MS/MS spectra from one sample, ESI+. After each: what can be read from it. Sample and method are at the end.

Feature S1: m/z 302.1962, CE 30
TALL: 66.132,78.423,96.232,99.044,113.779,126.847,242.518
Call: Composition C15H28NO5+; not identified further. A better scan would help confirm this. Much of the strong signal is not assigned to this ion. Elutes at 5.3 min.

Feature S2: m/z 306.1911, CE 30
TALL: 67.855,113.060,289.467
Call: Ion formula probably C14H28NO6+. A better scan would help confirm this. Much of the strong signal is not assigned to this ion. Elutes at 5.3 min.

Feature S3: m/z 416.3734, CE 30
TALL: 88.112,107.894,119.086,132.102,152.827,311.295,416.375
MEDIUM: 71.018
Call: Ion formula probably C24H50NO4+. Estimated probability 0.57. The spectrum may be mixed. Elutes at 5.3 min.
Ranked candidates for C24H49NO4 [M+H]+: CCCCCCCCCCCCCCCCCC(=O)OCCN(CCO)CCO 0.16; something else 0.84
Assigned peaks: 88.112: C5H14N+; 119.086: C9H11+; 132.102: C6H14NO2+; 311.295: C20H39O2+; 416.375: C24H50NO4+ precursor

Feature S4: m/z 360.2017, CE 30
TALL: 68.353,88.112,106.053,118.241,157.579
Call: Ion formula probably C17H30NO7+. A better scan would help confirm this. Much of the strong signal is not assigned to this ion. The spectrum may be mixed. Elutes at 5.3 min.

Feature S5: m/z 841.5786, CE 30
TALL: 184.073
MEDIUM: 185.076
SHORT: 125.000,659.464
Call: Ion formula probably C46H83NO10P+. The selected precursor is its M+1 isotope peak. Estimated probability 0.78. Elutes at 5.3 min.

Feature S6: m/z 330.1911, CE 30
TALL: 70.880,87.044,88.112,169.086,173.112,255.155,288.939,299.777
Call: Ion formula probably C16H28NO6+. Much of the strong signal is not assigned to this ion. The spectrum may be mixed. Elutes at 5.3 min.

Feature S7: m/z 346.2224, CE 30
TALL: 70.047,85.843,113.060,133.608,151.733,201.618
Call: Ion formula probably C17H32NO6+. A better scan would help confirm this. Much of the strong signal is not assigned to this ion. Elutes at 5.3 min.

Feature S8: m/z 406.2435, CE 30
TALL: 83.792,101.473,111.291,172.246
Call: Ion formula probably C19H36NO8+. A better scan would help confirm this. Much of the strong signal is not assigned to this ion. Elutes at 5.3 min.

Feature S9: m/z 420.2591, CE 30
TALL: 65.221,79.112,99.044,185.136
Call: Ion formula probably C20H38NO8+. A better scan would help confirm this. Much of the strong signal is not assigned to this ion. Elutes at 5.3 min.

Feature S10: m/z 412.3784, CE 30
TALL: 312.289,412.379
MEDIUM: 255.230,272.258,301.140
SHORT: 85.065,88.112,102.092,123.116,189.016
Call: Ion C25H50NO3+, likely [M+H]+ of C25H49NO3; structure open. Estimated probability 0.84. Elutes at 5.3 min.
Ranked candidates for C25H49NO3 [M+H]+: CCCCCCCCCCCCCC(=O)OCCN1C(C)(C)CC(O)CC1(C)C (in silico) 0.19; something else 0.81
Assigned peaks: 85.065: C5H9O+; 88.112: C5H14N+; 102.092: C5H12NO+; 123.116: C9H15+; 272.258: C16H34NO2+; 312.289: C19H38NO2+; 412.379: C25H50NO3+ precursor

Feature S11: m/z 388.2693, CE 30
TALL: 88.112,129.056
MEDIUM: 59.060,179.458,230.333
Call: Ion formula probably C20H38NO6+. A better scan would help confirm this. Estimated probability 0.88. The spectrum may be mixed. Elutes at 5.3 min.
Assigned peaks: 88.112: C5H14N+

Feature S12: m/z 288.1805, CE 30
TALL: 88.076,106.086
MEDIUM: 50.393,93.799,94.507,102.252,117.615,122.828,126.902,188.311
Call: Composition C14H26NO5+; not identified further. Estimated probability 0.92. The spectrum may be mixed. Elutes at 5.3 min.
Assigned peaks: 88.076: C4H10NO+; 106.086: C4H12NO2+

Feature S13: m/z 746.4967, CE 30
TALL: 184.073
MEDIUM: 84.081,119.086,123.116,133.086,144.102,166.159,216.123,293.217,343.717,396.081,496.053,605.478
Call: Ion formula probably C39H73NO10P+. Likely class: Glycerophospholipids. Estimated probability 0.80. The spectrum may be mixed. Elutes at 5.3 min.
Assigned peaks: 84.081: C5H10N+; 119.086: C9H11+; 123.116: C9H15+; 144.102: C7H14NO2+; 166.159: C11H20N+; 184.073: C5H15NO4P+; 216.123: C10H18NO4+; 605.478: C37H65O6+

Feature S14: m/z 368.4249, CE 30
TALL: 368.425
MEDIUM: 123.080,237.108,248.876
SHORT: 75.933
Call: Ion formula probably C25H54N+. A better scan would help confirm this. The spectrum may be mixed. Elutes at 5.3 min.

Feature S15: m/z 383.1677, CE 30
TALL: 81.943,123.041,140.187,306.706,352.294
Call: Ion formula probably C17H28NaO8+. Another ion of the same compound would help confirm this. The spectrum may be mixed. Elutes at 5.3 min.

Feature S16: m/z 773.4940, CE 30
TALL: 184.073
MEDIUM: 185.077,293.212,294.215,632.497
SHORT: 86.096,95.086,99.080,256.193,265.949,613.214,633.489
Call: Likely the lipid PC 36:9 (C44H70NO8P, [M+H]+). The selected precursor is its M+1 isotope peak. Estimated probability 0.72. The spectrum may be mixed. Elutes at 5.3 min.

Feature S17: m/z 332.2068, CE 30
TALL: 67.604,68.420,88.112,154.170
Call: Composition C16H30NO6+; not identified further. A better scan would help confirm this. Much of the strong signal is not assigned to this ion. Elutes at 5.3 min.

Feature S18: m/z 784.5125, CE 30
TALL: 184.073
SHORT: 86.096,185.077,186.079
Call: A weak lead: PC 34:5;O2, C42H74NO10P, [M+H]+. Estimated probability 0.62. Elutes at 5.3 min.
Assigned peaks: 86.096: C5H12N+; 184.073: C5H15NO4P+

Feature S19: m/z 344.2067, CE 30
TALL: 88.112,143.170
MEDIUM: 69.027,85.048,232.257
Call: Composition C17H30NO6+; not identified further. Another ion of the same compound would help confirm this. Much of the strong signal is not assigned to this ion. Elutes at 5.3 min.

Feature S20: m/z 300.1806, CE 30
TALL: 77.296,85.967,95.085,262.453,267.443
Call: Composition C15H26NO5+; not identified further. A better scan would help confirm this. Much of the strong signal is not assigned to this ion. Elutes at 5.4 min.

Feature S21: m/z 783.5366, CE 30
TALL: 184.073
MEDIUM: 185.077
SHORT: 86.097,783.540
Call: Ion formula probably C43H77NO9P+. Elutes at 5.4 min.

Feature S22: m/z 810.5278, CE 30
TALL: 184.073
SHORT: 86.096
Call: Ion formula probably C42H78NNaO10P+. Likely class: Glycerophospholipids. Another ion of the same compound would help confirm this. Estimated probability 0.86. Elutes at 5.4 min.

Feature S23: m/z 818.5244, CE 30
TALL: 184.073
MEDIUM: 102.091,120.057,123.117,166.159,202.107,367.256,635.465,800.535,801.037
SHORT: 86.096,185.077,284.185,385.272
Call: Low-mass fragments fit 166.159 C11H20N+, 123.117 C9H15+, 102.091 C5H12NO+. The spectrum may be mixed. Elutes at 5.4 min.

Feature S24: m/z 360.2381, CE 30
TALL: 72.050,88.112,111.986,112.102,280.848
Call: Composition C18H34NO6+; not identified further. A better scan would help confirm this. Much of the strong signal is not assigned to this ion. The spectrum may be mixed. Elutes at 5.4 min.

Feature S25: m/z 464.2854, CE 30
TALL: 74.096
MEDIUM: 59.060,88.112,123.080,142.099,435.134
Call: Ion formula probably C22H42NO9+. Another ion of the same compound would help confirm this. Estimated probability 0.77. The spectrum may be mixed. Elutes at 5.4 min.
Assigned peaks: 74.096: C4H12N+; 88.112: C5H14N+; 123.080: C8H11O+

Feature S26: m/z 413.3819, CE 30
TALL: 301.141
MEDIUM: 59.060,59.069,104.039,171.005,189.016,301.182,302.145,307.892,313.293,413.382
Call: Ion formula probably C25H50NO3+. The selected precursor is its M+1 isotope peak. The spectrum may be mixed. Elutes at 5.4 min.

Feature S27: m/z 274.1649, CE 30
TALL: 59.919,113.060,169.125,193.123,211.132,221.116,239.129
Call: Ion C13H24NO5+, likely [M+NH4]+ of C13H20O5; structure open. Estimated probability 0.96. Elutes at 5.4 min.
Assigned peaks: 113.060: C6H9O2+; 193.123: C12H17O2+ (loss of CH7NO3); 211.132: C12H19O3+ (loss of CH5NO2); 221.116: C13H17O3+ (loss of 2 H2O + NH3)

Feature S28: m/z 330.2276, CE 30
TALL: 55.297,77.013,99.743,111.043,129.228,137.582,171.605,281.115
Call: Ion formula probably C17H32NO5+. Much of the strong signal is not assigned to this ion. The spectrum may be mixed. Elutes at 5.4 min.

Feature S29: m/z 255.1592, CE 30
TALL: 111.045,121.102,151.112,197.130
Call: Ion formula probably C14H23O4+. A better scan would help confirm this. Estimated probability 0.83. The spectrum may be mixed. Elutes at 5.4 min.
Ranked candidates for C14H22O4 [M+H]+: 3,10-dioxabicyclo[10.4.0]hexadecane-4,9-dione, O=C1CCCCC(=O)OCC2CCCCC2CO1 0.06; [(2S)-5-oxo-2H-pyran-2-yl]methyl octanoate, CCCCCCCC(=O)OCC1C=CC(=O)CO1 0.04; something else 0.90
Assigned peaks: 111.045: C6H7O2+; 121.102: C9H13+; 151.112: C10H15O+

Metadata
Organism or sample type: Caenorhabditis elegans
MS platform: Thermo Orbitrap ID-X Tribrid
Study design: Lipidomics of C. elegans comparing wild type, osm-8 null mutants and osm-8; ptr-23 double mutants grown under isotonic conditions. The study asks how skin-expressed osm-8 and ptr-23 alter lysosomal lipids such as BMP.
Time: day 1 adult
Genotype: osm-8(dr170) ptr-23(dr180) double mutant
Method: positive mode lipidomics, C18
Material: whole worms (day 1 adults)
Medium: NGM plates with OP50, 51 mM NaCl
Title: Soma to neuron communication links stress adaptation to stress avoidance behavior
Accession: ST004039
